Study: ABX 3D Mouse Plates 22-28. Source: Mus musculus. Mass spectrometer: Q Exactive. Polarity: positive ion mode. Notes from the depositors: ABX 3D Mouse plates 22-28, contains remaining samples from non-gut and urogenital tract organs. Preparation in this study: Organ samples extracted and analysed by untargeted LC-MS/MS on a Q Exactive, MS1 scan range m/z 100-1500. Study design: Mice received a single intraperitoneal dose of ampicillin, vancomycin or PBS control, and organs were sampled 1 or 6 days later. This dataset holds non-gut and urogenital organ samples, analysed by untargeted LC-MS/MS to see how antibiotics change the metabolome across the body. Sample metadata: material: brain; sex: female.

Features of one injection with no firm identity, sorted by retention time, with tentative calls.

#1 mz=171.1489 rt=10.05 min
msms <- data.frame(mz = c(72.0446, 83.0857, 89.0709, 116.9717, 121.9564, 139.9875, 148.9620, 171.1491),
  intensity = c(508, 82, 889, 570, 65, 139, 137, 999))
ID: Tentatively 3-Cyclohexyl-1,1-dimethylurea, CN(C)C(=O)NC1CCCCC1 (C9H18N2O, [M+H]+). Estimated probability 0.56.
Possible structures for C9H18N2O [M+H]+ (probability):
- 3-Cyclohexyl-1,1-dimethylurea, CN(C)C(=O)NC1CCCCC1 0.56
- none of these 0.44
Annotated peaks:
- 171.1491 C9H19N2O+ (precursor)
- 89.0709 C3H9N2O+ (loss of C6H10)
- 83.0857 C6H11+ (loss of C3H8N2O)
- 72.0446 C3H6NO+ (loss of C6H13N)

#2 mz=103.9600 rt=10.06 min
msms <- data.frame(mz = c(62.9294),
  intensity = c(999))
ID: Likely inorganic or metal-containing ion. Estimated probability 0.80.

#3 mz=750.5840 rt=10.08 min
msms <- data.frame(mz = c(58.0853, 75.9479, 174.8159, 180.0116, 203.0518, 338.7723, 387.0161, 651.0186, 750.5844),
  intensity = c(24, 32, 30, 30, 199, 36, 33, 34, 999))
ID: C42H81NNaO8+; most likely C42H81NO8 as [M+Na]+. No structure assigned. Estimated probability 0.72.
Annotated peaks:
- 750.5844 C42H81NNaO8+ (precursor)
- 203.0518 C6H12NaO6+
- 180.0116 C2H7NNaO7+

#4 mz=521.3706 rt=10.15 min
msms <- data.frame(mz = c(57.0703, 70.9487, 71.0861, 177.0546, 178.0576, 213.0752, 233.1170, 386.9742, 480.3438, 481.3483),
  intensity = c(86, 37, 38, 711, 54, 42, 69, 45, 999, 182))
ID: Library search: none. Ranked ion formulas (unconfirmed): C26H54N2O6P+ 0.10. Fragments with one fitting formula: 57.0703 C4H9+.

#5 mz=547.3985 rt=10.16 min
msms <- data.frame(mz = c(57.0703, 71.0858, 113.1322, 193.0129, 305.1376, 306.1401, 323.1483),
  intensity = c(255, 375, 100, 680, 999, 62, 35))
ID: C33H55O6+; most likely C33H54O6 as [M+H]+. No structure assigned. Class: Benzene and substituted derivatives. Estimated probability 1.00.
Possible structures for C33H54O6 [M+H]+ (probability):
- Tris(2-ethylhexyl)trimellitate, CCCCC(CC)COC(=O)c1ccc(C(=O)OCC(CC)CCCC)c(C(=O)OCC(CC)CCCC)c1 0.30
- tris(6-methylheptyl) benzene-1,2,4-tricarboxylate, CC(C)CCCCCOC(=O)c1ccc(C(=O)OCCCCCC(C)C)c(C(=O)OCCCCCC(C)C)c1 0.12
- trioctyl benzene-1,2,4-tricarboxylate, CCCCCCCCOC(=O)c1ccc(C(=O)OCCCCCCCC)c(C(=O)OCCCCCCCC)c1 0.11
- tris(2-ethylhexyl) benzene-1,2,3-tricarboxylate, CCCCC(CC)COC(=O)c1cccc(C(=O)OCC(CC)CCCC)c1C(=O)OCC(CC)CCCC 0.04
- tris(6-methylheptyl) benzene-1,2,3-tricarboxylate, CC(C)CCCCCOC(=O)c1cccc(C(=O)OCCCCCC(C)C)c1C(=O)OCCCCCC(C)C 0.04
- none of these 0.39
Annotated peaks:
- 305.1376 C17H21O5+
- 193.0129 C9H5O5+
- 113.1322 C8H17+
- 71.0858 C5H11+
- 57.0703 C4H9+

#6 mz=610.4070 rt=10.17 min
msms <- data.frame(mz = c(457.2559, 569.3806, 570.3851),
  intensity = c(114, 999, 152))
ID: Tentative composition C35H57NNaO6+. This ion alone may not settle the call. Estimated probability 0.85.
Annotated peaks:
- 569.3806 C33H54NaO6+ (loss of C2H3N)
- 457.2559 C25H38NaO6+

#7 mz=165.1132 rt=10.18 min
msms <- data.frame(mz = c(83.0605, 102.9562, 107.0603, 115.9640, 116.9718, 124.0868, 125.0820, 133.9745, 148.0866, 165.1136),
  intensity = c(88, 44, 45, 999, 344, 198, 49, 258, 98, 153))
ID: Tentative composition C8H13N4+. A better scan would help confirm this. Much of the strong signal is not assigned to this ion.

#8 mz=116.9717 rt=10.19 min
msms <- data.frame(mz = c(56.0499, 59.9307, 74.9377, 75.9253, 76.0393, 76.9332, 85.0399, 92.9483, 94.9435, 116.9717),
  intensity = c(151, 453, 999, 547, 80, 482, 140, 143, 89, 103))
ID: Likely inorganic or metal-containing ion. Estimated probability 0.80.

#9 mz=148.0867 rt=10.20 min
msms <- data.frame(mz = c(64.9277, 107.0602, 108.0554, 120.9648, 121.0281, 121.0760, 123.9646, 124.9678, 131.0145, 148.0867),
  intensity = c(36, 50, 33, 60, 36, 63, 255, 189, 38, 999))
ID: C8H10N3+; most likely C8H9N3 as [M+H]+. No structure assigned.

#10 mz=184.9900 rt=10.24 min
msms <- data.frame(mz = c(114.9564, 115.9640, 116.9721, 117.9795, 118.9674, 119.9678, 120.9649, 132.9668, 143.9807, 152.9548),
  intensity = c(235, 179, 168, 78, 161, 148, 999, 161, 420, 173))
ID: Likely inorganic or metal-containing ion. Estimated probability 0.80.

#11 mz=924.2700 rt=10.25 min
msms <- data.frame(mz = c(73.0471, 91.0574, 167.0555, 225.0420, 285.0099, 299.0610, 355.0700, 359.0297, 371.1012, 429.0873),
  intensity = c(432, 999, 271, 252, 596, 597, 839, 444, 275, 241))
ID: Likely siloxane background ion. Estimated probability 0.95.

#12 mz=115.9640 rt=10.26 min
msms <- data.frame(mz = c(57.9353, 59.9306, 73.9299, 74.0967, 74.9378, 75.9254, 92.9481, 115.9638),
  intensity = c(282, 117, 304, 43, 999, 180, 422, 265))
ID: Likely inorganic or metal-containing ion. Estimated probability 0.80.

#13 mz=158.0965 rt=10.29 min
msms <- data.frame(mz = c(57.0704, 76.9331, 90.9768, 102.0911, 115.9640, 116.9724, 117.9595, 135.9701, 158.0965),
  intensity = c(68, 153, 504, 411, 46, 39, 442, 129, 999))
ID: Likely inorganic or metal-containing ion. A better scan would help confirm this. Estimated probability 0.78.

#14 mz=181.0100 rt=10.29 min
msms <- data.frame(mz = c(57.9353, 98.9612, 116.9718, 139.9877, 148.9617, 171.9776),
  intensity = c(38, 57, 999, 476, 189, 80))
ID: Likely inorganic or metal-containing ion. Estimated probability 0.80.

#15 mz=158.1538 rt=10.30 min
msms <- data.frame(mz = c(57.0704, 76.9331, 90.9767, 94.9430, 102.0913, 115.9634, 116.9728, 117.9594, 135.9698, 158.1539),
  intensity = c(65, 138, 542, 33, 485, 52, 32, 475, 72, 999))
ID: C9H20NO+; most likely C9H19NO as [M+H]+. No structure assigned.

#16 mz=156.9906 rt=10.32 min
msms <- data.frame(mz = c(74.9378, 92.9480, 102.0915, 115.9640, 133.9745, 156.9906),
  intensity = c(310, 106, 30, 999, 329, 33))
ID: Likely inorganic or metal-containing ion. Estimated probability 0.80.

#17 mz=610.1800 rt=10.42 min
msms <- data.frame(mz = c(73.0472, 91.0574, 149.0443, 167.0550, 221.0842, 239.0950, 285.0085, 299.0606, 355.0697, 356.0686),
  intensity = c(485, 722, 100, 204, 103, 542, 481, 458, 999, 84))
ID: Likely siloxane background ion. Estimated probability 0.95.

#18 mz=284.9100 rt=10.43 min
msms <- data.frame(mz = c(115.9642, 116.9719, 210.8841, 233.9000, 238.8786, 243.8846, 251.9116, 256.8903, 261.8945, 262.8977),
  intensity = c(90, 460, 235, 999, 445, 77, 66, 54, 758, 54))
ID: Likely inorganic or metal-containing ion. Estimated probability 0.80.

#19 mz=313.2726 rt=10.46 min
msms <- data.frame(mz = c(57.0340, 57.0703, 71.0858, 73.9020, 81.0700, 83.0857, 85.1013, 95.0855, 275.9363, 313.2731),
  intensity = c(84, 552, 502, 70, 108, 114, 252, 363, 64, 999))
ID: Likely the lipid MG 16:0 (C19H38O4, [M+H-H2O]+). Estimated probability 0.81.
Annotated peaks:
- 313.2731 C19H37O3+ (precursor)
- 95.0855 C7H11+
- 85.1013 C6H13+
- 83.0857 C6H11+
- 81.0700 C6H9+
- 71.0858 C5H11+
- 57.0703 C4H9+
- 57.0340 C3H5O+

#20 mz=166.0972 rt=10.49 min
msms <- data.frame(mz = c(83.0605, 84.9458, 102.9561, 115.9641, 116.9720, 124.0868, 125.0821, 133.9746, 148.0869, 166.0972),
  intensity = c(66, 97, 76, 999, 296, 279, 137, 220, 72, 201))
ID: The ion is C8H12N3O+. A better scan would help confirm this. Much of the strong signal is not assigned to this ion.

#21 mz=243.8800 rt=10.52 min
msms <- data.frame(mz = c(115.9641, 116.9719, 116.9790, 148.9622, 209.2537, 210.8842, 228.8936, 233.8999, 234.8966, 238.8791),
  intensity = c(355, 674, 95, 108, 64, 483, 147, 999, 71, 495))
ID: Likely inorganic or metal-containing ion. Estimated probability 0.80.

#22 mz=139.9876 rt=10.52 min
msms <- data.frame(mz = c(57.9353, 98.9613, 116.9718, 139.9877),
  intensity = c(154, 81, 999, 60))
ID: Likely inorganic or metal-containing ion. Estimated probability 0.80.

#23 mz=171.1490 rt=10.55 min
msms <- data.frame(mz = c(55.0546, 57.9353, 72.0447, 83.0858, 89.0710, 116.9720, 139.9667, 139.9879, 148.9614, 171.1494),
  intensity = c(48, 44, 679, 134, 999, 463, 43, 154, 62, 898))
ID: Tentatively 3-Cyclohexyl-1,1-dimethylurea, CN(C)C(=O)NC1CCCCC1 (C9H18N2O, [M+H]+). Estimated probability 0.57.
Possible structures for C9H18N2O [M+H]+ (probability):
- 3-Cyclohexyl-1,1-dimethylurea, CN(C)C(=O)NC1CCCCC1 0.57
- none of these 0.43
Annotated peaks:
- 171.1494 C9H19N2O+ (precursor)
- 89.0710 C3H9N2O+ (loss of C6H10)
- 83.0858 C6H11+ (loss of C3H8N2O)
- 72.0447 C3H6NO+ (loss of C6H13N)
- 55.0546 C4H7+

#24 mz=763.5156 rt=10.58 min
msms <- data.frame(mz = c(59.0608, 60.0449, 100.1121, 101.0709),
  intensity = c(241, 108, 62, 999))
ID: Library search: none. No confident formula. Fragments with one fitting formula: 101.0709 C4H9N2O+, 100.1121 C6H14N+, 60.0449 C2H6NO+, 59.0608 C2H7N2+.

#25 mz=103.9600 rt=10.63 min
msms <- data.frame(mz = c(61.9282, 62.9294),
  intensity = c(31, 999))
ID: Likely inorganic or metal-containing ion. A better scan would help confirm this. Estimated probability 0.78.

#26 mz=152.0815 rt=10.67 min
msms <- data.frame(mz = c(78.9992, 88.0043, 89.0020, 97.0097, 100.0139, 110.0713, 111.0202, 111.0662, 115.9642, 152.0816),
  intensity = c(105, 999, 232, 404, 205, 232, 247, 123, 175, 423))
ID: Tentative composition C7H10N3O+.

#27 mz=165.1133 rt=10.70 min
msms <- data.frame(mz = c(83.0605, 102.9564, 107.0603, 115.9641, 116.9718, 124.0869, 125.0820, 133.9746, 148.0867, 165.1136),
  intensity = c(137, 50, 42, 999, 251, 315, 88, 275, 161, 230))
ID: Tentative composition C8H13N4+. A better scan would help confirm this. Much of the strong signal is not assigned to this ion.

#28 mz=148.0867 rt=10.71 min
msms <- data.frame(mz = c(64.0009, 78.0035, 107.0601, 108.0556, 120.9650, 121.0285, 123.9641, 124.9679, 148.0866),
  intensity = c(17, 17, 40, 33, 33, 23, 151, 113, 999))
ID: C8H10N3+; most likely C8H9N3 as [M+H]+. No structure assigned.

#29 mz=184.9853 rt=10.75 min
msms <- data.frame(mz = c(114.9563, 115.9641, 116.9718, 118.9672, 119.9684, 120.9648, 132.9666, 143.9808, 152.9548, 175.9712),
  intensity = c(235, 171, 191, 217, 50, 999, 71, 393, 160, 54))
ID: Likely inorganic or metal-containing ion. Estimated probability 0.80.

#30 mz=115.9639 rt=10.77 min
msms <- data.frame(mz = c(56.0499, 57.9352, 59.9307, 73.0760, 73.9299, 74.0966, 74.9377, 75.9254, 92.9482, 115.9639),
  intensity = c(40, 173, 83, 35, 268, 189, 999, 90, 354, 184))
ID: Likely inorganic or metal-containing ion. Estimated probability 0.80.

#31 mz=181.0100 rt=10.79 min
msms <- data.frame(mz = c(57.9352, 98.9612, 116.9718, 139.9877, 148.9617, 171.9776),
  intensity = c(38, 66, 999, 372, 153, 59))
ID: Likely inorganic or metal-containing ion. Estimated probability 0.80.

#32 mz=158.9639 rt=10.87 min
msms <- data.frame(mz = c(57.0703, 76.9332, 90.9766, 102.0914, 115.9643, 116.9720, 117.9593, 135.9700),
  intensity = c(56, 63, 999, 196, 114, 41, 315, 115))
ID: Likely inorganic or metal-containing ion. Estimated probability 0.80.

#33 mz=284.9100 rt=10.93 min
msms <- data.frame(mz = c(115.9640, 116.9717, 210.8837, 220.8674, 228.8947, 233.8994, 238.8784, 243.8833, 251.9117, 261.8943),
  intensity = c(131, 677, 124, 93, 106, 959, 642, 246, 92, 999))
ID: Likely inorganic or metal-containing ion. Estimated probability 0.80.

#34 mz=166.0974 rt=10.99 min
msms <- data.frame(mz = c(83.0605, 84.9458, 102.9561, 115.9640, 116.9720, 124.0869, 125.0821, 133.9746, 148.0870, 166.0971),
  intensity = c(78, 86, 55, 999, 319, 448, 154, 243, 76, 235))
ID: Tentative composition C8H12N3O+. A better scan would help confirm this. Much of the strong signal is not assigned to this ion.
